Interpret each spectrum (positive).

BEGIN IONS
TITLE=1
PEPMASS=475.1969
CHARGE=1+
415.1861 10
355.1643 5
205.1226 4 C13H17O2+
193.0862 12 C11H13O3+
163.0753 60 C10H11O2+
161.0361 10
149.0597 100 C9H9O2+
149.0235 25 C8H5O3+
147.1168 4 C11H15+
117.0910 12 C6H13O2+
107.0857 6 C8H11+
105.0335 41 C7H5O+
95.0855 4 C7H11+
93.0700 4 C7H9+
89.0596 7 C4H9O2+
79.0544 5 C6H7+
59.0496 36 C3H7O+
END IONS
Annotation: C25H31O9+; most likely C25H30O9 as [M+H]+. No structure assigned. A better scan would help confirm this. RT 328 s.
Chance of each structure for C25H30O9 [M+H]+: O=C(OCCOCCOCCOCCOCCOC(=O)c1ccccc1)C(=O)c1ccccc1, p=0.12 | something else, p=0.88

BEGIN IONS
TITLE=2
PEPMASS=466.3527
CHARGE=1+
431.3175 15
413.3045 35 C27H41O3+ loss of 2 H2O + NH3
395.2944 100 C27H39O2+ loss of H9NO3
377.2841 33 C27H37O+ loss of H11NO4
341.2835 29 C24H37O+
323.2727 27 C24H35+
313.2158 28
287.2013 21
251.1797 20 C19H23+
225.1631 15 C17H21+
177.1275 14 C12H17O+
159.1166 18 C12H15+
149.1322 17 C11H17+
145.1013 25 C11H13+
143.0857 16 C11H11+
135.1166 25 C10H15+
126.0220 96
121.1010 24 C9H13+
109.1013 23 C8H13+
107.0856 20 C8H11+
95.0856 27 C7H11+
81.0701 24 C6H9+
END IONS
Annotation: C27H48NO5+; most likely C27H44O5 as [M+NH4]+. No structure assigned. RT 330 s.

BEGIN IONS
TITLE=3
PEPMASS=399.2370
399.2417 38 precursor
381.3162 18
227.1272 21 C12H19O4+
189.1118 45 C9H17O4+
173.1170 17 C9H17O3+
155.1064 16 C9H15O2+
147.1167 10 C11H15+
143.1066 10 C8H15O2+
135.1164 11 C10H15+
125.0959 62 C8H13O+
121.1010 11 C9H13+
119.0854 14 C9H11+
109.1011 100 C8H13+
107.0855 20 C8H11+
97.1011 55 C7H13+
95.0855 28 C7H11+
93.0698 14 C7H9+
83.0856 26 C6H11+
81.0699 24 C6H9+
69.0701 11 C5H9+
67.0545 62 C5H7+
55.0547 15 C4H7+
END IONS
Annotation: C21H35O7+; most likely C21H34O7 as [M+H]+. No structure assigned. A better scan would help confirm this. RT 315 s.

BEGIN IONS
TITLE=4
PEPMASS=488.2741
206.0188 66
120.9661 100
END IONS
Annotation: Ion formula C22H44NNaO7P+; adduct and structure open. Another ion of the same compound would help confirm this. Much of the strong signal is not assigned to this ion. RT 322 s.

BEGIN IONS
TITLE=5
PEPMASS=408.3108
391.2851 10 C24H39O4+ loss of NH3
373.2736 67 C24H37O3+ loss of H2O + NH3
355.2632 100 C24H35O2+ loss of 2 H2O + NH3
337.2525 42 C24H33O+ loss of H9NO3
319.2420 8 C24H31+ loss of H11NO4
247.1693 5 C16H23O2+
213.1636 5 C16H21+
199.1478 7 C15H19+
185.1326 5 C14H17+
173.1322 5 C13H17+
161.1328 6 C12H17+
159.1164 9 C12H15+
158.0245 10
147.1170 5 C11H15+
145.1012 7 C11H13+
121.1011 6 C9H13+
119.0856 5 C9H11+
109.1012 8 C8H13+
107.0854 7 C8H11+
105.0699 5 C8H9+
95.0856 8 C7H11+
81.0699 8 C6H9+
END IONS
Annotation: [M+NH4]+ of C24H38O4; a weak lead is 7alpha-hydroxy-3-oxo-5beta-cholan-24-oate, CC(CCC(=O)O)C1CCC2C3C(O)CC4CC(=O)CCC4(C)C3CCC12C or something close to it. RT 324 s.
Chance of each structure for C24H38O4 [M+NH4]+: Apocholic acid, CC(CCC(=O)O)C1CCC2=C3CCC4CC(O)CCC4(C)C3CC(O)C21C, p=0.30 | 7alpha-hydroxy-3-oxo-5beta-cholan-24-oate, CC(CCC(=O)O)C1CCC2C3C(O)CC4CC(=O)CCC4(C)C3CCC12C, p=0.12 | something else, p=0.58

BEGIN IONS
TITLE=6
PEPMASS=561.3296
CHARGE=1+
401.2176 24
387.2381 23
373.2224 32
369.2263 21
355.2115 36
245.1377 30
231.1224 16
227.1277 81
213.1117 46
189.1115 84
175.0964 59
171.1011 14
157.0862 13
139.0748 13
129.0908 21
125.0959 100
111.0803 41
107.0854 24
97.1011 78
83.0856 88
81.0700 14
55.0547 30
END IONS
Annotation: Tentative formulas, best first: C29H45N4O7+, score 0.18; C27H50N2O8P+, score 0.12. Small ions: 171.1011 C9H15O3+, 157.0862 C8H13O3+, 129.0908 C7H13O2+, 125.0959 C8H13O+, 111.0803 C7H11O+, 107.0854 C8H11+, 97.1011 C7H13+, 83.0856 C6H11+, 81.0700 C6H9+, 55.0547 C4H7+. RT 318 s.

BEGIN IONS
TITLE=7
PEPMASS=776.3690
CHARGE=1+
399.2158 10 C24H31O5+
339.1954 66 C22H27O3+
279.1743 100 C20H23O+
221.1325 21 C17H17+
219.1165 10 C17H15+
195.1166 25 C15H15+
193.1013 12 C15H13+
181.1011 16 C14H13+
169.1011 12 C13H13+
167.0851 17 C13H11+
157.1009 14 C12H13+
155.0849 13 C12H11+
143.0856 16 C11H11+
131.0853 16 C10H11+
129.0698 21 C10H9+
117.0698 20 C9H9+
105.0696 16 C8H9+
95.0491 38 C6H7O+
93.0699 22 C7H9+
91.0543 19 C7H7+
79.0544 13 C6H7+
67.0546 11 C5H7+
END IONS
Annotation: C36H58NO17+; most likely C36H54O17 as [M+NH4]+. No structure assigned. RT 327 s.

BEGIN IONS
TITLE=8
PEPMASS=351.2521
351.2521 92 precursor
333.2046 37
277.2168 47 C18H29O2+ loss of C3H6O2
225.1098 51
181.1215 34 C11H17O2+
161.1323 47 C12H17+
147.1167 64 C11H15+
135.1169 42 C10H15+
133.1011 58 C10H13+
121.1011 57 C9H13+
119.0853 60 C9H11+
115.0323 99
109.1011 42 C8H13+
107.0855 63 C8H11+
105.0696 53 C8H9+
99.0805 54 C6H11O+
95.0855 78 C7H11+
93.0699 66 C7H9+
81.0699 100 C6H9+
71.0857 63 C5H11+
69.0702 45 C5H9+
67.0544 51 C5H7+
END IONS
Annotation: Tentatively the lipid MG 18:3;O (C21H36O5, [M+H-H2O]+). RT 317 s.

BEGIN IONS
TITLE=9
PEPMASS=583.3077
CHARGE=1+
583.3068 100 precursor
437.2100 7
423.1990 9 C20H32NaO8+
409.2193 18 C20H34NaO7+
395.2029 29 C19H32NaO7+
227.1284 18 C12H19O4+
213.1121 10 C11H17O4+
211.0934 21 C9H16NaO4+
197.0780 11 C8H14NaO4+
189.1116 14 C9H17O4+
183.0986 10 C8H16NaO3+
125.0958 20 C8H13O+
123.0415 5 C5H8NaO2+
111.0803 5 C7H11O+
107.0853 10 C8H11+
97.1010 24 C7H13+
93.0698 6 C7H9+
83.0856 16 C6H11+
79.0543 6 C6H7+
69.0703 5 C5H9+
67.0545 5 C5H7+
55.0547 11 C4H7+
END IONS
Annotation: Best ion formula, uncertain: C28H48NaO11+. RT 319 s.

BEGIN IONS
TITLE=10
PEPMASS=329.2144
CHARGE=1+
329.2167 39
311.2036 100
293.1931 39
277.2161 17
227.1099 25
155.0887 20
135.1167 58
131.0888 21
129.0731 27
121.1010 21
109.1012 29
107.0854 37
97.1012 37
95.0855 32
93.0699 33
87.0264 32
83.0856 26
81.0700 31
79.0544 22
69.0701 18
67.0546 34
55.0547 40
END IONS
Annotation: Tentative formulas, best first: C18H33O3S+, score 0.74. If C18H33O3S+: peaks explained: 311.2036 C18H31O2S+, 293.1931 C18H29OS+, 277.2161 C18H29O2+, 227.1099 C12H19O2S+, 155.0887 C9H15S+, 135.1167 C10H15+, 131.0888 C7H15S+, 129.0731 C7H13S+, 121.1010 C9H13+, 109.1012 C8H13+, 107.0854 C8H11+, 97.1012 C7H13+, 95.0855 C7H11+, 93.0699 C7H9+, 87.0264 C4H7S+, 83.0856 C6H11+, 81.0700 C6H9+, 79.0544 C6H7+, 69.0701 C5H9+, 67.0546 C5H7+, 55.0547 C4H7+. Mass differences fit H2O to 311.2036, 2 H2O to 293.1931. RT 327 s.

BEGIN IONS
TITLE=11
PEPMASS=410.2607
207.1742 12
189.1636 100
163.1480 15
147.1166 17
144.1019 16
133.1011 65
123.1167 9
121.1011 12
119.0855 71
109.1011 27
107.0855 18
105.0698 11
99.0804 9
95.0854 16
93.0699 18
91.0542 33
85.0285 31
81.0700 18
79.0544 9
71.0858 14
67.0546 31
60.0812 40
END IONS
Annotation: Small ions: 163.1480 C12H19+, 147.1166 C11H15+, 144.1019 C7H14NO2+, 133.1011 C10H13+, 123.1167 C9H15+, 121.1011 C9H13+, 119.0855 C9H11+, 109.1011 C8H13+, 107.0855 C8H11+, 105.0698 C8H9+, 99.0804 C6H11O+, 95.0854 C7H11+, 93.0699 C7H9+, 91.0542 C7H7+, 85.0285 C4H5O2+, 81.0700 C6H9+, 79.0544 C6H7+, 71.0858 C5H11+, 67.0546 C5H7+, 60.0812 C3H10N+. RT 325 s.

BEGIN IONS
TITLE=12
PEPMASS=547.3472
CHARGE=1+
511.3273 6 C28H47O8+ loss of 2 H2O
387.2378 43 C20H35O7+
369.2270 21 C20H33O6+
359.2430 20 C19H35O6+
267.1954 6 C16H27O3+
245.1382 17 C12H21O5+
227.1277 21 C12H19O4+
217.1434 17 C11H21O4+
199.1328 9 C11H19O3+
189.1120 69 C9H17O4+
171.1014 9 C9H15O3+
153.0910 12 C9H13O2+
143.1065 17 C8H15O2+
125.0961 100 C8H13O+
107.0855 23 C8H11+
97.1012 73 C7H13+
83.0856 21 C6H11+
81.0699 10 C6H9+
79.0544 15 C6H7+
69.0701 7 C5H9+
67.0546 9 C5H7+
55.0547 21 C4H7+
END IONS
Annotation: C28H51O10+; most likely C28H50O10 as [M+H]+. No structure assigned. RT 323 s.

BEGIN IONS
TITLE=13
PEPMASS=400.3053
400.3073 89 precursor
382.3186 100
364.3082 34
256.2138 17
197.1900 23 C13H25O+
179.1794 21 C13H23+
159.1169 19 C12H15+
147.1168 21 C11H15+
145.1011 19 C11H13+
133.1011 17 C10H13+
123.1168 40 C9H15+
110.1045 28
109.1012 97 C8H13+
107.0855 24 C8H11+
97.1012 37 C7H13+
95.0855 93 C7H11+
85.0649 19 C5H9O+
83.0857 27 C6H11+
81.0700 66 C6H9+
69.0702 18 C5H9+
67.0546 26 C5H7+
60.0812 19 C3H10N+
END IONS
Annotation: Best ion formula, uncertain: C22H42NO5+. RT 329 s.

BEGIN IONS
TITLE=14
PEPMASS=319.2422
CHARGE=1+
319.2423 100 precursor
263.1794 10 C20H23+ loss of C4H8
237.1639 8 C18H21+ loss of C6H10
223.1481 25 C17H19+ loss of C7H12
211.1481 6 C16H19+
209.1324 13 C16H17+
197.1324 5 C15H17+
195.1167 6 C15H15+
185.1323 6 C14H17+
173.1325 6 C13H17+
171.1167 7 C13H15+
169.1011 8 C13H13+
161.1325 7 C12H17+
159.1168 7 C12H15+
157.1012 16 C12H13+
147.1168 6 C11H15+
145.1011 6 C11H13+
143.0855 5 C11H11+
135.1168 5 C10H15+
109.1012 5 C8H13+
95.0855 6 C7H11+
81.0700 6 C6H9+
END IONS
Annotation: Best ion formula, uncertain: C24H31+. RT 321 s.

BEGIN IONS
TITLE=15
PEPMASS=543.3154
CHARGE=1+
543.3199 22 precursor
355.2107 13 C19H31O6+
227.1276 25 C12H19O4+
213.1114 14 C11H17O4+
189.1120 84 C9H17O4+
175.0964 52 C8H15O4+
157.0859 12 C8H13O3+
153.0909 15 C9H13O2+
142.9385 33
139.0750 17 C8H11O2+
133.0857 14 C6H13O3+
129.0912 19 C7H13O2+
125.0961 100 C8H13O+
111.0804 34 C7H11O+
107.0855 28 C8H11+
97.1011 74 C7H13+
93.0701 15 C7H9+
89.0597 19 C4H9O2+
83.0856 80 C6H11+
69.0700 17 C5H9+
67.0545 17 C5H7+
55.0547 30 C4H7+
END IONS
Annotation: Best ion formula, uncertain: C28H47O10+. A better scan would help confirm this. RT 319 s.

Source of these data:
Source given for the study: environmental samples
Mass spectrometer: Q Exactive
Method: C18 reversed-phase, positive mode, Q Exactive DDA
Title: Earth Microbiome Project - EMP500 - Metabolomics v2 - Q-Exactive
